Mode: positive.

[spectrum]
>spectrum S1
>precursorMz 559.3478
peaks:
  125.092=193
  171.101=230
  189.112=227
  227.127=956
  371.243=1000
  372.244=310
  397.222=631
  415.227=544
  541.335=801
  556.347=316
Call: Ion formula probably C29H51O10+. It comes off at 6.2 min.
Fragment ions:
171.101 C9H15O3+
189.112 C9H17O4+
227.127 C12H19O4+
371.243 C20H35O6+
397.222 C21H33O7+
541.335 C29H49O9+ (H2O lost)
